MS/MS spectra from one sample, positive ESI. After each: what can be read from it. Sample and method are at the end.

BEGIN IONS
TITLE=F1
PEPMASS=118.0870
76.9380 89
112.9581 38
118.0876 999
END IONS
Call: Ion formula probably C5H12NO2+. Elutes at 10.7 min.

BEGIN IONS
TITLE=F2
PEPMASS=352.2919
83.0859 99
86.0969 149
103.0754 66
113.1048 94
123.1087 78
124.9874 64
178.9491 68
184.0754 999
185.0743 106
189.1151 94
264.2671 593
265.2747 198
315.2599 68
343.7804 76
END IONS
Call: By mass alone: 86.0969 C5H12N+, 83.0859 C6H11+. Elutes at 10.8 min.

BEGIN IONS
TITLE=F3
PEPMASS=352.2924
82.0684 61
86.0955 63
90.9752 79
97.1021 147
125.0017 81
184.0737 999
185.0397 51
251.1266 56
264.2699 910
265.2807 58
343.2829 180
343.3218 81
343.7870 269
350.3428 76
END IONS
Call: By mass alone: 97.1021 C7H13+, 86.0955 C5H12N+. Elutes at 10.9 min.

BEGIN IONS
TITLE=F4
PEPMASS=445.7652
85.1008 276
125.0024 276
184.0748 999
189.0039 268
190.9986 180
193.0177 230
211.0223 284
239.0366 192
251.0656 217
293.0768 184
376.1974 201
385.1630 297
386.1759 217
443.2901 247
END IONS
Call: By mass alone: 85.1008 C6H13+. Elutes at 11.0 min.

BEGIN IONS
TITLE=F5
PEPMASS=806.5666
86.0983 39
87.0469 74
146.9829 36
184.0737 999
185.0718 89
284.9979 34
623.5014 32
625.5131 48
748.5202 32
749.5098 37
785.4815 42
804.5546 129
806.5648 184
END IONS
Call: Probably PC 38:6, C46H80NO8P, as [M+H]+. Confidence 0.75. Elutes at 11.0 min.
Peaks: 184.0737 = C5H15NO4P+; 806.5648 = C46H81NO8P+ precursor

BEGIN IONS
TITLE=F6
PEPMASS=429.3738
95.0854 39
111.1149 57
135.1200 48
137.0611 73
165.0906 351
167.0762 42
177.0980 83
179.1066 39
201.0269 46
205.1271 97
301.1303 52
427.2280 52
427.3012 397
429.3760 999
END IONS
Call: Ion formula probably C29H49O2+. Elutes at 11.0 min.

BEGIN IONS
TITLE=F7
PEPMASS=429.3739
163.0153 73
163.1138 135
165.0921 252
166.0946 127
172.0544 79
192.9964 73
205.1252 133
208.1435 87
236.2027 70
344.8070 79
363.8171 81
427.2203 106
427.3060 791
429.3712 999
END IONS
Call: Ion formula probably C29H49O2+. Elutes at 11.0 min.

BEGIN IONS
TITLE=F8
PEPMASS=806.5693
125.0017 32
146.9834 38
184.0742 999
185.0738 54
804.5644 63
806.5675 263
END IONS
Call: C46H81NO8P+; most likely C46H80NO8P as [M+H]+. No structure assigned. Likely class: Glycerophospholipids. A better scan would help confirm this. Confidence 0.88. Elutes at 11.1 min.

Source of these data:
Sample origin: Mus musculus
MS platform: Bruker impact HD (Q-TOF)
Preparation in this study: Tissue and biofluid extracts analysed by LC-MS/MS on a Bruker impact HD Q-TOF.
Material: serum
Treatment: poly(I:C) (maternal immune stimulation)
Time: embryonic day 17.5
Title: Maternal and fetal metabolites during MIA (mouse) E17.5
Keywords: Microbiome, pregnancy, fetomaternal
